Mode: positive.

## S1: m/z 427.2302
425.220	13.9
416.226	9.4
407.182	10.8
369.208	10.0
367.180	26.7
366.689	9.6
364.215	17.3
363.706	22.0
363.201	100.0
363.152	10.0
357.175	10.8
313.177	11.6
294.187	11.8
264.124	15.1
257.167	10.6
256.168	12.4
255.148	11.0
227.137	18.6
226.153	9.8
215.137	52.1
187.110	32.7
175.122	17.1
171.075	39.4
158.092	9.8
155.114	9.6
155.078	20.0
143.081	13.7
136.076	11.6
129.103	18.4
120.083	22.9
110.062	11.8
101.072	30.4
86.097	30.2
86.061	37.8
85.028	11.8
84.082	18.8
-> Small ions: 143.081 C6H11N2O2+, 136.076 C8H10NO+, 101.072 C4H9N2O+, 86.061 C4H8NO+, 85.028 C4H5O2+, 84.082 C5H10N+. Commonly read as 84.082 (lysine or pipecolate immonium), though other structures fit. No formula scored well. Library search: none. RT = 1.9 min

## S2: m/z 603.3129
603.312	100.0 = C29H43N6O8+ precursor
601.302	4.9
601.251	3.6
600.811	2.8
600.266	14.0
536.280	5.7
535.715	2.6
504.244	6.5 = C24H34N5O7+ loss of C5H9NO
477.158	2.8
457.244	2.9
423.180	3.1
407.192	12.1
360.189	6.8 = C19H26N3O4+
288.189	14.9
245.132	8.7
244.128	77.7 = C10H18N3O4+
233.131	7.6 = C18H17+
231.105	3.1
228.110	3.1
227.138	2.7
227.106	4.7 = C15H15O2+
215.132	3.0
197.127	8.6
191.079	2.9
189.102	2.7
187.106	3.7
175.109	3.0
169.134	9.0 = C9H17N2O+
147.076	8.7 = C5H11N2O3+
136.075	19.2 = C8H10NO+
130.049	6.4 = C5H8NO3+
115.086	2.8
113.069	3.5
98.059	4.0
86.095	8.1
84.042	2.7
-> Likely formula C29H42N6O8 ([M+H]+, ion C29H43N6O8+). Likely class: Polypeptides. RT = 1.9 min.
Ranked candidates for C29H42N6O8 [M+H]+: CC(C)C(N)C(=O)N1CCCC1C(=O)NC(Cc1ccc(O)cc1)C(=O)N1CCCC1C(=O)NC(CCC(N)=O)C(=O)O: 0.38; CC(C)C(NC(=O)C1CCCN1)C(=O)NC(Cc1ccc(O)cc1)C(=O)NC(CCC(N)=O)C(=O)N1CCCC1C(=O)O (in silico): 0.05; something else: 0.57

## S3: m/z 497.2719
497.272	17.6 = C22H37N6O7+ precursor
494.233	4.1
489.286	3.0
488.299	3.6
386.740	5.7
383.185	5.5
382.687	11.4
373.680	6.5
365.213	3.0
343.193	4.5 = C10H27N6O7+
268.168	4.4 = C18H22NO+
264.133	3.2
263.135	4.7
259.116	15.3
259.074	5.7 = C18H11O2+
244.163	3.2
240.169	4.7 = C12H22N3O2+
231.116	12.1
230.114	100.0 = C9H16N3O4+
229.156	4.7
215.136	5.8
213.089	3.6
196.063	3.6
170.059	4.7 = C11H8NO+
155.081	12.6 = C7H11N2O2+
136.041	3.0
133.063	3.0
130.061	4.6 = C4H8N3O2+
129.103	3.0
127.086	12.6 = C6H11N2O+
120.080	9.2
110.068	3.2
102.055	3.5
86.095	14.3 = C5H12N+
84.080	4.0
84.044	5.7 = C4H6NO+
-> Likely formula C22H36N6O7 ([M+H]+, ion C22H37N6O7+). Likely class: Polypeptides. RT = 1.9 min.
Ranked candidates for C22H36N6O7 [M+H]+: CCC(C)C(NC(=O)C1CCCN1C(=O)CN)C(=O)N1CCCC1C(=O)NC(CC(N)=O)C(=O)O: 0.22; CCC(C)C(NC(=O)CNC(=O)C1CCCN1)C(=O)N1CCCC1C(=O)NC(CC(N)=O)C(=O)O (in silico): 0.04; CC(C)CC(NC(=O)C1CCCN1C(=O)CN)C(=O)N1CCCC1C(=O)NC(CC(N)=O)C(=O)O (in silico): 0.03; something else: 0.71

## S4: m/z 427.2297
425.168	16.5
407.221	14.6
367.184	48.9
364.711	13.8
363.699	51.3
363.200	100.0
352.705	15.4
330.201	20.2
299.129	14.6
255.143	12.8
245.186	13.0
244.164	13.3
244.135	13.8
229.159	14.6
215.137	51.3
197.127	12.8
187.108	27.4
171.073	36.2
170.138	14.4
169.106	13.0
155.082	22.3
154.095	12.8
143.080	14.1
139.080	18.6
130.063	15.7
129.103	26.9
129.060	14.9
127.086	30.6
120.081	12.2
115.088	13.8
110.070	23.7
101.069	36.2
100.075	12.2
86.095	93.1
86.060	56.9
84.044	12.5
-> Neutral losses: HF to 407.221. Small ions: 86.060 C4H8NO+, 84.044 C4H6NO+. No formula scored well. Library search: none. RT = 1.9 min

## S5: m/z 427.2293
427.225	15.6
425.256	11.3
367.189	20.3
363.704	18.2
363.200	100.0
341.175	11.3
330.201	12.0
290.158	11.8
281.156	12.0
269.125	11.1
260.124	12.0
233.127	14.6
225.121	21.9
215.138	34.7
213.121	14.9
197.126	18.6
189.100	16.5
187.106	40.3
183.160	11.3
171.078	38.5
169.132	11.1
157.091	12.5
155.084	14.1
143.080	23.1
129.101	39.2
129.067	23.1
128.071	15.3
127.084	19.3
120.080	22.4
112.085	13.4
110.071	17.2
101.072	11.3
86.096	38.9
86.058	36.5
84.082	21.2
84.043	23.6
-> Small ions: 128.071 C6H10NO2+, 101.072 C4H9N2O+, 86.096 C5H12N+. Commonly read as 86.096 (leucine or isoleucine immonium), though other structures fit. No formula scored well. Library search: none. RT = 1.9 min

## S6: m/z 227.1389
227.139	100.0 = C11H19N2O3+ precursor
225.119	0.8
212.038	1.1
210.119	0.9
210.087	1.5
209.130	3.7
205.972	0.8
200.145	1.0
199.141	4.2
199.087	0.8
185.132	2.4
182.140	1.5
181.130	7.3
181.089	1.9
170.070	0.8
154.122	0.8
153.140	4.1
147.045	1.4
143.076	1.0
137.078	1.3
136.109	0.8
136.078	2.3
132.107	0.8
125.104	0.8
125.069	1.8
115.988	0.8
114.090	2.2 = C6H12NO+
114.053	3.0 = C5H8NO2+
113.059	0.9
105.065	0.9 = C3H9N2O2+
96.045	1.4 = C5H6NO+
87.062	1.2
86.096	21.5 = C5H12N+
86.060	11.2 = C4H8NO+
84.079	0.9 = C5H10N+
84.044	1.1 = C4H6NO+
-> Likely formula C11H18N2O3 ([M+H]+, ion C11H19N2O3+). Likely class: Carboxylic acids and derivatives. A better scan would help confirm this. RT = 1.9 min.
Ranked candidates for C11H18N2O3 [M+H]+: cyclo(L-Leu-L-4-Hyp), CC(C)CC1NC(=O)C2CC(O)CN2C1=O: 0.15; CCC(C)C1NC(=O)C2CC(O)CN2C1=O: 0.11; CC(C)CC1NC(=O)C2C(O)CCN2C1=O: 0.09; CCC(C)C1NC(=O)C2C(O)CCN2C1=O: 0.08; CCC(C)C1NC(=O)C2CCC(O)N2C1=O: 0.04; something else: 0.53

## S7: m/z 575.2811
575.282	100.0 = C27H39N6O8+ precursor
573.307	10.8
468.247	7.5 = C26H34N3O5+
429.216	13.4
428.214	51.8
419.718	22.2
376.189	27.2 = C24H26NO3+
363.182	9.6
350.137	28.2 = C21H20NO4+
332.130	10.7 = C12H20N4O7+•
331.161	31.8 = C13H23N4O6+
315.170	10.5 = C18H23N2O3+
314.170	69.2 = C14H24N3O5+
312.182	7.5
288.193	28.7
266.122	17.4
246.132	8.0
245.127	42.1 = C14H17N2O2+
237.127	6.7 = C17H17O+
235.120	13.1 = C13H17NO3+•
234.108	8.0 = C8H16N3O5+
229.155	35.4 = C11H21N2O3+
226.119	15.0
217.123	21.6 = C14H17O2+
217.084	11.3
216.097	7.7 = C8H14N3O4+
185.093	7.1 = C8H13N2O3+
175.105	8.8
155.088	12.7
148.043	16.8
143.081	6.8 = C6H11N2O2+
126.056	9.3 = C6H8NO2+
120.080	30.8
120.047	29.9
110.070	24.1 = C5H8N3+
86.097	22.2 = C5H12N+
-> Best ion formula, uncertain: C27H39N6O8+. A better scan would help confirm this. RT = 1.9 min.
Ranked candidates for C27H38N6O8 [M+H]+: NC(=O)CCC(NC(=O)C1CCCN1C(=O)C1CCCN1C(=O)C(N)Cc1ccccc1)C(=O)NC(CO)C(=O)O: 0.21; something else: 0.79

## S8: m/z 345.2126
327.139	12.8
261.094	12.8
259.163	9.9 = C12H23N2O4+ loss of C3H6N2O
256.179	9.6
244.165	16.0 = C11H22N3O3+
232.153	9.6 = C11H22NO4+
232.131	19.5
231.169	22.9 = C11H23N2O3+
229.118	14.1 = C10H17N2O4+
224.076	10.1
214.121	50.9
209.096	9.6
205.068	13.3
201.122	23.7 = C9H17N2O3+
187.089	12.0
186.125	32.3
185.127	20.5 = C9H17N2O2+
185.095	12.0 = C13H13O+
156.101	9.1 = C8H14NO2+
147.103	9.1
147.049	10.4
143.116	10.9
137.080	16.0 = C5H13O4+
136.077	18.9
129.101	46.1 = C6H13N2O+
127.086	15.5 = C6H11N2O+
125.069	10.1 = C6H9N2O+
122.072	9.9
120.073	33.1
113.068	10.7
104.056	11.5
88.040	10.9 = C3H6NO2+
87.058	9.1
86.095	100.0 = C5H12N+
84.081	18.1 = C5H10N+
84.045	25.6 = C4H6NO+
-> Best ion formula, uncertain: C15H29N4O5+. A better scan would help confirm this. RT = 1.9 min

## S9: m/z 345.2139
345.217	21.8
326.219	11.4
321.154	12.1
315.117	13.1
296.782	12.1
292.686	13.1
266.087	18.3
260.138	14.5 = C14H18N3O2+ loss of CH11NO3
242.991	15.2
232.130	58.5
231.171	32.2 = C11H23N2O3+
216.085	12.8 = C9H14NO5+
214.120	60.5
201.121	29.4 = C9H17N2O3+
188.062	18.7
187.111	17.3 = C13H15O+
186.120	39.8
185.128	21.4 = C9H17N2O2+
174.078	14.2 = C10H10N2O+•
166.085	21.1 = C9H12NO2+
158.097	22.5
140.142	12.1 = C9H18N+
139.087	14.5 = C7H11N2O+
138.067	12.8
137.084	11.8 = C8H11NO+•
132.098	15.6
130.106	17.3
129.101	28.7 = C6H13N2O+
126.060	11.4
125.066	15.6
120.080	13.1
118.053	13.8 = C7H6N2+•
115.049	13.8 = C4H7N2O2+
110.071	19.0 = C5H8N3+
86.096	100.0 = C5H12N+
84.084	31.2
-> Best ion formula, uncertain: C15H29N4O5+. A better scan would help confirm this. RT = 1.9 min

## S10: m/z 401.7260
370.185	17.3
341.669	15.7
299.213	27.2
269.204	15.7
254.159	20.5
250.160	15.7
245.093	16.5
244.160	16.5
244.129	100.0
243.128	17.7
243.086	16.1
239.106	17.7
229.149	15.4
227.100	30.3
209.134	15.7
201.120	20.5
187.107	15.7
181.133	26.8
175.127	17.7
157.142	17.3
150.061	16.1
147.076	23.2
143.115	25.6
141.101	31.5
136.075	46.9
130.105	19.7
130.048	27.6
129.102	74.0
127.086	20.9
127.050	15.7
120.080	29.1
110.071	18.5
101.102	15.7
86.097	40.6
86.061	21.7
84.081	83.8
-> Small ions: 86.097 C5H12N+, 84.081 C5H10N+. Commonly read as 86.097 (leucine or isoleucine immonium), 84.081 (lysine or pipecolate immonium), though other structures fit. No formula scored well. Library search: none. RT = 1.9 min

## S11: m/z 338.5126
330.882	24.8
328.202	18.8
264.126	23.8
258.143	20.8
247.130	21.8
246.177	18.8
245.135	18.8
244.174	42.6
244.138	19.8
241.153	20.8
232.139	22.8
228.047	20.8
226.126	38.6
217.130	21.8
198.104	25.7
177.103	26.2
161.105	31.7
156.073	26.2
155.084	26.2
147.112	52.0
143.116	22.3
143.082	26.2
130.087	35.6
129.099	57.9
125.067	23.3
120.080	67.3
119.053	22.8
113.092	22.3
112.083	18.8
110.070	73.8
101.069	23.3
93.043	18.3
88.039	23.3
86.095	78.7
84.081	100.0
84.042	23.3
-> Small ions: 88.039 C3H6NO2+, 86.095 C5H12N+, 84.081 C5H10N+. Commonly read as 86.095 (leucine or isoleucine immonium), 84.081 (lysine or pipecolate immonium), though other structures fit. No formula scored well. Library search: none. RT = 1.9 min

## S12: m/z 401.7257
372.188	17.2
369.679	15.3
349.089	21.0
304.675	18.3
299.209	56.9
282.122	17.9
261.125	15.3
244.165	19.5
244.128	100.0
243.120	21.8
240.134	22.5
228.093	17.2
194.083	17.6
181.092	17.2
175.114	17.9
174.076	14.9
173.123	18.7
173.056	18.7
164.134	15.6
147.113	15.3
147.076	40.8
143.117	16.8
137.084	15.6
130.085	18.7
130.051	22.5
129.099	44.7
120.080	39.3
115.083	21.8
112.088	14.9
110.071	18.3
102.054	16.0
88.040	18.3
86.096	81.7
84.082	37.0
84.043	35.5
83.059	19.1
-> Small ions: 147.076 C5H11N2O3+, 102.054 C4H8NO2+, 88.040 C3H6NO2+, 86.096 C5H12N+, 84.082 C5H10N+. Commonly read as 86.096 (leucine or isoleucine immonium), 84.082 (lysine or pipecolate immonium), though other structures fit. No formula scored well. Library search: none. RT = 2.0 min

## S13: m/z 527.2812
527.277	7.3 = C23H39N6O8+ precursor
525.307	5.3
525.262	6.0
524.259	5.0
423.241	4.5 = C17H35N4O8+
415.199	5.3
359.191	6.5 = C15H27N4O6+
358.179	13.5
357.175	91.5 = C15H25N4O6+
341.175	4.6
288.190	100.0 = C13H26N3O4+
287.119	4.5 = C7H19N4O8+
263.141	5.7 = C19H19O+
244.129	9.3 = C10H18N3O4+
229.161	5.7
226.113	6.0 = C5H16N5O5+
214.067	4.3 = C4H12N3O7+
188.111	7.1
187.107	39.7 = C8H15N2O3+
175.106	13.4 = C7H15N2O3+
171.112	20.0 = C8H15N2O2+
171.077	12.2 = C7H11N2O3+
167.089	4.3
157.104	6.8
155.082	16.7 = C7H11N2O2+
146.062	4.3
143.115	7.9
143.080	9.5
130.065	5.5 = C9H8N+
129.103	16.9
127.084	10.8
120.079	7.6
118.087	6.3 = C5H12NO2+
86.095	66.7 = C5H12N+
86.061	15.3 = C4H8NO+
84.082	5.9
-> Likely formula C23H38N6O8 ([M+H]+, ion C23H39N6O8+). A better scan would help confirm this. RT = 2.0 min.
Ranked candidates for C23H38N6O8 [M+H]+: CC(C)CC(NC(=O)CN)C(=O)N1CC(O)CC1C(=O)NCC(=O)N1CCCC1C(=O)NC(C)C(=O)O (in silico): 0.07; CCC(C)C(NC(=O)CN)C(=O)N1CC(O)CC1C(=O)NCC(=O)N1CCCC1C(=O)NC(C)C(=O)O (in silico): 0.04; something else: 0.89

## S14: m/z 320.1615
313.161	10.2
299.100	10.4
281.057	11.7
263.137	21.4 = C14H19N2O3+ loss of C2H3NO
253.163	11.7
244.159	11.2
235.102	10.7
232.110	12.7
217.132	11.4 = C13H17N2O+
197.120	15.4 = C14H15N+•
191.083	14.2
187.106	26.1 = C8H15N2O3+
174.134	11.2
173.127	49.8 = C8H17N2O2+
173.092	34.8 = C7H13N2O3+
172.082	8.7
171.110	11.9
159.111	100.0
155.080	75.1 = C7H11N2O2+
148.058	14.7
146.059	12.4 = C9H8NO+
143.118	18.4 = C7H15N2O+
143.093	20.4
136.078	16.4
132.103	15.2
130.049	18.2 = C5H8NO3+
129.101	43.3 = C6H13N2O+
127.085	40.6 = C6H11N2O+
120.080	48.5
116.073	12.7
110.071	15.7 = C5H8N3+
86.095	77.6 = C5H12N+
86.058	10.9
85.035	10.4
84.080	22.6 = C5H10N+
84.046	41.3
-> Likely formula C16H21N3O4 ([M+H]+, ion C16H22N3O4+). A better scan would help confirm this. RT = 2.0 min.
Ranked candidates for C16H21N3O4 [M+H]+: Gly-Phe-Pro, NCC(=O)NC(Cc1ccccc1)C(=O)N1CCCC1C(=O)O: 0.09; Gly-Pro-Phe, NCC(=O)N1CCCC1C(=O)NC(Cc1ccccc1)C(=O)O: 0.09; something else: 0.82

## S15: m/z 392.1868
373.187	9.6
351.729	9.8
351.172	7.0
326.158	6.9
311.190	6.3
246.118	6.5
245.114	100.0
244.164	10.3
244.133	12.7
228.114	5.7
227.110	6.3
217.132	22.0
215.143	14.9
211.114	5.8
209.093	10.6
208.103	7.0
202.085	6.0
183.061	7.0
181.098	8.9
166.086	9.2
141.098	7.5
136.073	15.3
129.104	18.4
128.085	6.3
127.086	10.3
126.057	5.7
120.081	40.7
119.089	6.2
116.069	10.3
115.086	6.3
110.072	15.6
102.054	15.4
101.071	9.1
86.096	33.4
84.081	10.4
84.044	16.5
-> Small ions: 116.069 C5H10NO2+, 115.086 C5H11N2O+, 102.054 C4H8NO2+, 101.071 C4H9N2O+, 86.096 C5H12N+, 84.081 C5H10N+, 84.044 C4H6NO+. Commonly read as 86.096 (leucine or isoleucine immonium), 84.044 (glutamate or glutamine fragment), though other structures fit. No formula scored well. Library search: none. RT = 2.0 min

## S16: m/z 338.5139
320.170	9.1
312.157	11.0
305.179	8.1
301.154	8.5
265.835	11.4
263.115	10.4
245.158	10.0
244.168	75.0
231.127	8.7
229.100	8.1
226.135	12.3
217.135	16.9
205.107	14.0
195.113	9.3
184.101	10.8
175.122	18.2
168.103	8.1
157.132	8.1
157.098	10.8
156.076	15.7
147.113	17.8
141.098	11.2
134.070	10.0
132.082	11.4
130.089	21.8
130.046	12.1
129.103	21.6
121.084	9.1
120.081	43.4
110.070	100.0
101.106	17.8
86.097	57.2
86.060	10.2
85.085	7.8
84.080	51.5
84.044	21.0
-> Small ions: 129.103 C6H13N2O+, 101.106 C5H13N2+, 86.097 C5H12N+, 86.060 C4H8NO+, 84.080 C5H10N+, 84.044 C4H6NO+. Commonly read as 86.097 (leucine or isoleucine immonium), 84.080 (lysine or pipecolate immonium), 84.044 (glutamate or glutamine fragment), though other structures fit. No formula scored well. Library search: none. RT = 2.0 min

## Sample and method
Organism listed for the study: Homo sapiens
MS platform: maXis
Preparation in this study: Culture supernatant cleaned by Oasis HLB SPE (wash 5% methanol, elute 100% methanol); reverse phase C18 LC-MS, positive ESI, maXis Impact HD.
Sample metadata: medium: reinforced clostridial medium; strain: Lactobacillus rhamnosus LMS2-1; material: culture supernatant; setting: aerobic; method: C18 reverse phase, positive ESI, maXis Impact HD; extract: SPE, 100% methanol elution
Dataset: HMP cultures full set
Tags: bacteria, cultures, gut
